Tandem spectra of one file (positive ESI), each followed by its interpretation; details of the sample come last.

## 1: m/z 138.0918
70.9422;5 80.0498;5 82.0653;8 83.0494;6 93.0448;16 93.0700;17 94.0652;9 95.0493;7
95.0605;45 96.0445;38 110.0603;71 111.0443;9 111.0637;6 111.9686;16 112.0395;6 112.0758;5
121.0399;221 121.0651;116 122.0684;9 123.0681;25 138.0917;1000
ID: Tentative composition C8H12NO+. Another ion of the same compound would help confirm this. Observed at 0.4 min.

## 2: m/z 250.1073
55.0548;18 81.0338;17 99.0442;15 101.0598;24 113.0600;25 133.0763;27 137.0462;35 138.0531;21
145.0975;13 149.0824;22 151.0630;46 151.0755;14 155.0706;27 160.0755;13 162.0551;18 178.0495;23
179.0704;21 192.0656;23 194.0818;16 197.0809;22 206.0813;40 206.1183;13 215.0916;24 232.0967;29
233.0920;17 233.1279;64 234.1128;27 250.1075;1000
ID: Mass differences fit H2O to 232.0967, CO2 to 206.1183. Small ions: 155.0706 C8H11O3+, 149.0824 C7H9N4+, 145.0975 C6H13N2O2+, 133.0763 C8H9N2+, 113.0600 C6H9O2+, 101.0598 C5H9O2+, 99.0442 C5H7O2+, 81.0338 C5H5O+, 55.0548 C4H7+. Observed at 0.8 min.

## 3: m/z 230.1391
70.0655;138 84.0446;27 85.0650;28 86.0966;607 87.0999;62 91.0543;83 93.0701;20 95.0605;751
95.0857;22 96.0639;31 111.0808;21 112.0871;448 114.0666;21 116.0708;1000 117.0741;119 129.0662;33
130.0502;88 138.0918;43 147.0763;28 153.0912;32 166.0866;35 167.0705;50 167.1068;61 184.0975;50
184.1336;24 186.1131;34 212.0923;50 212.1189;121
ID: C11H20NO4+; most likely C11H19NO4 as [M+H]+. No structure assigned. Likely class: Carboxylic acids and derivatives. Observed at 1.2 min.
Fragment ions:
  184.0975 = C9H14NO3+
  167.1068 = C10H15O2+
  167.0705 = C9H11O3+
  138.0918 = C8H12NO+
  130.0502 = C5H8NO3+
  116.0708 = C5H10NO2+
  91.0543 = C7H7+
  86.0966 = C5H12N+
  70.0655 = C4H8N+

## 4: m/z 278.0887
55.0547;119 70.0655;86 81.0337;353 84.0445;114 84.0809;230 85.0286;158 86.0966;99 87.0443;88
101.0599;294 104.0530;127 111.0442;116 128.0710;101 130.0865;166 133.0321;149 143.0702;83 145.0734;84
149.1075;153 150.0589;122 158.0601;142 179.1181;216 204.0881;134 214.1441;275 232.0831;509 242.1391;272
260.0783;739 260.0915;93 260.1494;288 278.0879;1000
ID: Mass differences fit H2O to 260.0783, CH2O2 to 232.0831, C2H2O3 to 204.0881. Small ions: 130.0865 C6H12NO2+, 128.0710 C6H10NO2+, 111.0442 C6H7O2+, 101.0599 C5H9O2+, 87.0443 C4H7O2+, 86.0966 C5H12N+, 85.0286 C4H5O2+, 84.0809 C5H10N+, 84.0445 C4H6NO+, 81.0337 C5H5O+, 70.0655 C4H8N+, 55.0547 C4H7+. Formula candidates: C11H20NO3S2+, score 0.09. Observed at 0.5 min.

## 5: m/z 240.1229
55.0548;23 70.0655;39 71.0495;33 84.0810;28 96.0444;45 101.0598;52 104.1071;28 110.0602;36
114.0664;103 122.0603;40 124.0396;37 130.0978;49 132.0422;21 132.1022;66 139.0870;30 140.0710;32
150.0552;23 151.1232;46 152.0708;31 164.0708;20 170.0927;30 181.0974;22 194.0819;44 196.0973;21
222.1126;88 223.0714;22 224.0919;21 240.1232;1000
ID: Ion formula C12H18NO4+; adduct and structure open. A better scan would help confirm this. Observed at 0.3 min.
Fragment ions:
  240.1232 = C12H18NO4+ (precursor)
  224.0919 = C11H14NO4+
  222.1126 = C12H16NO3+
  196.0973 = C10H14NO3+
  194.0819 = C10H12NO3+
  164.0708 = C9H10NO2+
  152.0708 = C8H10NO2+
  150.0552 = C8H8NO2+
  140.0710 = C7H10NO2+
  132.1022 = C6H14NO2+
  124.0396 = C6H6NO2+
  122.0603 = C7H8NO+
  110.0602 = C6H8NO+
  104.1071 = C5H14NO+
  101.0598 = C5H9O2+
  96.0444 = C5H6NO+
  84.0810 = C5H10N+
  71.0495 = C4H7O+
  70.0655 = C4H8N+
  55.0548 = C4H7+

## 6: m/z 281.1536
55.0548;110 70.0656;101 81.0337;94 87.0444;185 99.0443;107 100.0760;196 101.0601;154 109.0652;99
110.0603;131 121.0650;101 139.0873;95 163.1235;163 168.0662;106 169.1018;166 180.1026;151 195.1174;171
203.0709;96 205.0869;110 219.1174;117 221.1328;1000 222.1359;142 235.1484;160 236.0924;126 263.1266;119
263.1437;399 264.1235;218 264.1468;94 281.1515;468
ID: Mass differences fit H2O to 263.1437, CH2O2 to 235.1484, C2H4O2 to 221.1328. Small ions: 169.1018 C13H13+, 163.1235 C10H15N2+, 121.0650 C8H9O+, 109.0652 C7H9O+, 101.0601 C5H9O2+, 100.0760 C5H10NO+, 99.0443 C5H7O2+, 87.0444 C4H7O2+, 81.0337 C5H5O+, 70.0656 C4H8N+, 55.0548 C4H7+. Formula candidates: C11H25N2O4S+, score 0.11. Observed at 2.2 min.

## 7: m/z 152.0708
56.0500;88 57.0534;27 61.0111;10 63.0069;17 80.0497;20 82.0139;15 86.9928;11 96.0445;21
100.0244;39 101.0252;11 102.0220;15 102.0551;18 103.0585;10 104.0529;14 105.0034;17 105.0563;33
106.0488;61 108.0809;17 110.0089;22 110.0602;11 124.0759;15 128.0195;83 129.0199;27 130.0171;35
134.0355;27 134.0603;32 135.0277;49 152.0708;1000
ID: Ion formula C8H10NO2+; adduct and structure open. Observed at 0.3 min.

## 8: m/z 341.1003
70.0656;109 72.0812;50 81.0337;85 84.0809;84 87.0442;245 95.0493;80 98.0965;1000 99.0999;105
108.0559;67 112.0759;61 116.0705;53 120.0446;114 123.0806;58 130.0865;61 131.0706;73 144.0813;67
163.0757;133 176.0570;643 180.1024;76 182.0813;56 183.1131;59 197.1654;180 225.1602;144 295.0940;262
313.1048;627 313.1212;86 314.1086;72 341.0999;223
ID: Tentative composition C15H13N6O4+. Observed at 2.1 min.
Fragment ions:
  341.0999 = C15H13N6O4+ (precursor)
  313.1048 = C14H13N6O3+
  295.0940 = C14H11N6O2+
  176.0570 = C7H6N5O+
  144.0813 = C10H10N+
  120.0446 = C7H6NO+
  108.0559 = C5H6N3+
  95.0493 = C6H7O+
  87.0442 = C4H7O2+
  81.0337 = C5H5O+

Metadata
Source: Homo sapiens
Acquired on: Q Exactive
Study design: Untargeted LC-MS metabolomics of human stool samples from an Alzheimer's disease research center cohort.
Material: stool
Project: U19 Stanford ADRC Samples
MassIVE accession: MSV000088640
